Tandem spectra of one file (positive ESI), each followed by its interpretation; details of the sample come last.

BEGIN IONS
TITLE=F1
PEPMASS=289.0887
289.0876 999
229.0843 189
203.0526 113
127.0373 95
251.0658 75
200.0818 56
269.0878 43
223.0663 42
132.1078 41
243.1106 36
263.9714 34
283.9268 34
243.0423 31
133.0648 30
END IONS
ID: The ion is C10H18NaO8+. A better scan would help confirm this. RT = 0.5 min

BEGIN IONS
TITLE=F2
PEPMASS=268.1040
136.0620 999 C5H6N5+
268.1071 499
145.0491 212 C6H9O4+
163.0600 180 C7H7N4O+
85.0267 143
193.9728 110
253.1252 69
87.0472 67
159.0848 61
187.8250 61
245.9281 59
117.8525 57
135.0039 55
137.0622 53
END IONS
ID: [M+H]+ of C10H13N5O4; a weak lead is Adenosine, Nc1ncnc2c1ncn2C1OC(CO)C(O)C1O or something close to it. RT = 0.5 min.
Ranked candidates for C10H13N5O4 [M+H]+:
- 0.24 Adenosine, Nc1ncnc2c1ncn2C1OC(CO)C(O)C1O
- 0.04 2-(hydroxymethyl)-5-(2-imino-1H-purin-9-yl)oxolane-3,4-diol, N=c1nc2c(c[nH]1)ncn2C1OC(CO)C(O)C1O
- 0.72 other

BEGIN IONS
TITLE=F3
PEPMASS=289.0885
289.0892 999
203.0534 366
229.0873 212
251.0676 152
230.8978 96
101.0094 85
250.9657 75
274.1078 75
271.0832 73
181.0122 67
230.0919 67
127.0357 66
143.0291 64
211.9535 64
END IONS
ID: The ion is C10H18NaO8+. A better scan would help confirm this. RT = 0.5 min

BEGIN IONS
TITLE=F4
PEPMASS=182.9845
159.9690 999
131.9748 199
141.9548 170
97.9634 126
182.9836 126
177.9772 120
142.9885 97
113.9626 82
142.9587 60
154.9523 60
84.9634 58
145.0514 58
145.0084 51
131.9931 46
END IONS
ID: Reads as inorganic or metal-containing ion. RT = 0.5 min

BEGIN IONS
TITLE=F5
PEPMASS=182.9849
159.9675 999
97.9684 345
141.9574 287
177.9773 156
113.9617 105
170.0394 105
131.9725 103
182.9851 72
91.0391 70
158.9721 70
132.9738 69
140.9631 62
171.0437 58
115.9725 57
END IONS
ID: Reads as inorganic or metal-containing ion. RT = 0.6 min

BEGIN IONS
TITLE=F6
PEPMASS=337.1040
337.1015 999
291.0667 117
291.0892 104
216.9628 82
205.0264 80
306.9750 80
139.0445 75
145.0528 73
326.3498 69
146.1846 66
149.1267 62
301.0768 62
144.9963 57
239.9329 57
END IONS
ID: Tentative composition C16H21N2O2S2+. A better scan would help confirm this. RT = 0.6 min

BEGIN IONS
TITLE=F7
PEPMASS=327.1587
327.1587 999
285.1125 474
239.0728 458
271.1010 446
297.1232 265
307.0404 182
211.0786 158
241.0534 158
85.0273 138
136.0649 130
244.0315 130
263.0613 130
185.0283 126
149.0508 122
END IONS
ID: Tentative composition C20H23O4+. Some main peaks are unassigned, so the spectrum may be mixed. RT = 0.6 min

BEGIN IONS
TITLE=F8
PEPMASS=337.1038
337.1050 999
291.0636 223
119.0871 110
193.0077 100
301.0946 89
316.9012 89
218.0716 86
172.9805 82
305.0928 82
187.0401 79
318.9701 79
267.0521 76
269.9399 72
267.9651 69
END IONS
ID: Tentative composition C16H21N2O2S2+. A better scan would help confirm this. RT = 0.6 min

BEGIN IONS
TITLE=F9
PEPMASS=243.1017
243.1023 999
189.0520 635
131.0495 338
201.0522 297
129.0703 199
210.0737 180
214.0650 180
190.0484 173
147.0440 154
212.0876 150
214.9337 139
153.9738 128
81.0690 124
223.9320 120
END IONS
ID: The ion is C15H15O3+. Some main peaks are unassigned, so the spectrum may be mixed. RT = 0.6 min

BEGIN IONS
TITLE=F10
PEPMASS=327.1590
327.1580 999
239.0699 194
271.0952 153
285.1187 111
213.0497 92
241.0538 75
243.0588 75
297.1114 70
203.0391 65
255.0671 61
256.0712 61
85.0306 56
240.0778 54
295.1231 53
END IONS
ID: Tentative composition C20H23O4+. RT = 0.6 min

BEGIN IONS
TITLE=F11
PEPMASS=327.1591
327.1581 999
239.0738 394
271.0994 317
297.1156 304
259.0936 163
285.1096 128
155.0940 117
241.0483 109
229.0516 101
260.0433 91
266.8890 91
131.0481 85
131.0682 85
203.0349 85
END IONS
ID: Tentative composition C20H23O4+. RT = 0.6 min

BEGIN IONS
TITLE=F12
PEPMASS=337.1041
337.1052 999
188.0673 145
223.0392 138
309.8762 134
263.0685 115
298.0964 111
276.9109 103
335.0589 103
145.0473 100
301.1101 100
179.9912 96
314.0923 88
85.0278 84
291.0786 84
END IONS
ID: Tentative composition C16H21N2O2S2+. A better scan would help confirm this. RT = 0.6 min

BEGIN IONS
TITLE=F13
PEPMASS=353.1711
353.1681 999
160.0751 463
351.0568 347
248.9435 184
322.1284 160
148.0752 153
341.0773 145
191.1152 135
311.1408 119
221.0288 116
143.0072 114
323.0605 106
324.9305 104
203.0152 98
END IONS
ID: The ion is C17H25N2O6+. A better scan would help confirm this. RT = 0.6 min

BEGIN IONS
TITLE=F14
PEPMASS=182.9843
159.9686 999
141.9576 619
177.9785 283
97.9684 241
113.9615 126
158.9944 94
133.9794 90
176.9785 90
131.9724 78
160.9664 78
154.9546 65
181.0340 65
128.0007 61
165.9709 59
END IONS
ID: Reads as inorganic or metal-containing ion. RT = 0.6 min

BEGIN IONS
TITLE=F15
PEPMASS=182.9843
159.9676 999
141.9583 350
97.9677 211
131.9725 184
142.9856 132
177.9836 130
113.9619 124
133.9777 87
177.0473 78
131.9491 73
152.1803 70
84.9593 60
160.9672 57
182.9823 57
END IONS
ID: Reads as inorganic or metal-containing ion. RT = 0.7 min

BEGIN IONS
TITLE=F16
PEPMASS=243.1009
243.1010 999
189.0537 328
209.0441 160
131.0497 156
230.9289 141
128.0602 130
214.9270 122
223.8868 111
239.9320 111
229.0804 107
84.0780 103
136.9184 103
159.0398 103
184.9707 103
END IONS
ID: Tentative composition C15H15O3+. RT = 0.7 min

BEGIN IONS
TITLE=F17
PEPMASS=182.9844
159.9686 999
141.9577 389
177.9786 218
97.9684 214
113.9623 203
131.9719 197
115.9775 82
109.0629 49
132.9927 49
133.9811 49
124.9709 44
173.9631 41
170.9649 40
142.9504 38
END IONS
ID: Reads as inorganic or metal-containing ion. RT = 0.7 min

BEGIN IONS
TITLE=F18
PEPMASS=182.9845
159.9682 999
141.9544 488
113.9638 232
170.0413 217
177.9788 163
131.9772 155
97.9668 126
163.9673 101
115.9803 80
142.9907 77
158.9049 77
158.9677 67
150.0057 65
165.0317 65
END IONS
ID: Reads as inorganic or metal-containing ion. RT = 0.7 min

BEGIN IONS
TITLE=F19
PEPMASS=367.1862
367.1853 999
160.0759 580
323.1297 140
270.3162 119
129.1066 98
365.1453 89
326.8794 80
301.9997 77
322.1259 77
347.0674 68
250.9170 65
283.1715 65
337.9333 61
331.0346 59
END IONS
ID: The ion is C18H27N2O6+. A better scan would help confirm this. RT = 0.7 min

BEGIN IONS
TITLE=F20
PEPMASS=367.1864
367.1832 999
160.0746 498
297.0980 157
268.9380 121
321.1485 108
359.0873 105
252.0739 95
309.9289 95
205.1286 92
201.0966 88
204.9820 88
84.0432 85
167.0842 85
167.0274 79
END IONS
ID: The ion is C18H27N2O6+. A better scan would help confirm this. RT = 0.7 min

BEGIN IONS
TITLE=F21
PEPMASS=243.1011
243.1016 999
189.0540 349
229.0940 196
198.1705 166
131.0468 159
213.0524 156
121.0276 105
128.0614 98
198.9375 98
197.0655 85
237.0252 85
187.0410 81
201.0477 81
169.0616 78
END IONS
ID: Tentative composition C15H15O3+. RT = 0.7 min

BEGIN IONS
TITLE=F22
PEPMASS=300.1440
120.0804 999 C8H10N+
138.0903 352 C8H12NO+
300.1453 315 C14H22NO6+ precursor
286.8785 131
221.0692 119
166.0791 106
140.9154 102
142.0126 102 C5H4NO4+
264.1242 102 C14H18NO4+
298.1549 102
252.8921 98
89.0577 94
121.0835 94
175.0373 94
END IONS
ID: Tentative composition C14H22NO6+. RT = 0.7 min.
Ranked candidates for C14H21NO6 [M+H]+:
- 0.09 Cc1ccc(NOC2OC(CO)C(O)C(O)C2O)cc1C
- 0.08 CC(=O)OC1CN2CCCC(OC(C)=O)C2C1OC(C)=O
- 0.83 other

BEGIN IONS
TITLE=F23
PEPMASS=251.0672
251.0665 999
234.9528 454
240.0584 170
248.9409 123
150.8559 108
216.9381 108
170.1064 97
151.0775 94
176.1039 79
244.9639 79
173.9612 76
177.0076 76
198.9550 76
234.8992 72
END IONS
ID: Tentative composition C14H12NaO3+. This ion alone may not settle the call. RT = 0.8 min

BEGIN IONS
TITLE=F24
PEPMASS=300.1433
120.0794 999 C8H10N+
264.1216 169 C14H18NO4+
186.1761 125
138.0870 115
133.0610 108
244.1178 108 C11H18NO5+
272.9674 108
231.1025 105
139.0932 102
214.0160 102
121.0825 98
103.0534 91 C8H7+
187.0386 88 C11H7O3+
91.0331 81
END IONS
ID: Tentative composition C14H22NO6+. RT = 0.8 min

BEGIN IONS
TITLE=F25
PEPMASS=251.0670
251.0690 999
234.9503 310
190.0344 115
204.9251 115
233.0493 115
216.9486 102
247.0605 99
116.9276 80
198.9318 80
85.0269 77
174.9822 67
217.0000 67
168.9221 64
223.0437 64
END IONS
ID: Tentative composition C14H12NaO3+. This ion alone may not settle the call. RT = 0.8 min

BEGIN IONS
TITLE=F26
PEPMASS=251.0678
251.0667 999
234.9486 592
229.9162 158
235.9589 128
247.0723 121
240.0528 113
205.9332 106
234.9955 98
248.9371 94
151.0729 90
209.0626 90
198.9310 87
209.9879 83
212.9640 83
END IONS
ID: Tentative composition C14H12NaO3+. This ion alone may not settle the call. RT = 0.8 min

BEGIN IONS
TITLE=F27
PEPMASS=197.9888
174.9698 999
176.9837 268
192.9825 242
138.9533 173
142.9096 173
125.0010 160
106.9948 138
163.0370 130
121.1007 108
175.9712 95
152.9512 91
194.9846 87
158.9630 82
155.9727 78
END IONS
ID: Reads as inorganic or metal-containing ion. A better scan would help confirm this. RT = 0.9 min

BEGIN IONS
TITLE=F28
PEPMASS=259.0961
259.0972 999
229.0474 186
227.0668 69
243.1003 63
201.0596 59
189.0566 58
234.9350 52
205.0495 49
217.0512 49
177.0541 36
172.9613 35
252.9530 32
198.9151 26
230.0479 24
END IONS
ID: The ion is C15H15O4+. RT = 0.9 min

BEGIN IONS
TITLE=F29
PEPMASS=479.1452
251.0673 999 C14H12NaO3+
269.0780 456 C14H14NaO4+
252.0655 126
270.0980 104
275.0584 90
439.0324 81
152.0623 78
285.1388 78
355.8663 78
479.1445 76 C28H24NaO6+ precursor
292.0914 70
477.0074 70
361.0629 67
445.6820 67
END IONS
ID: The ion is C28H24NaO6+. A better scan would help confirm this. RT = 0.9 min

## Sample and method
Source: Citrus sinensis
Instrument: maXis 4G
Preparation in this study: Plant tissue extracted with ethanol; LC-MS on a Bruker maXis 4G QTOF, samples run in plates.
Genotype: rootstock: Swingle
Hlb disease rating: 5
Strain: Valencia
Material: Roots
Health: Sick
Data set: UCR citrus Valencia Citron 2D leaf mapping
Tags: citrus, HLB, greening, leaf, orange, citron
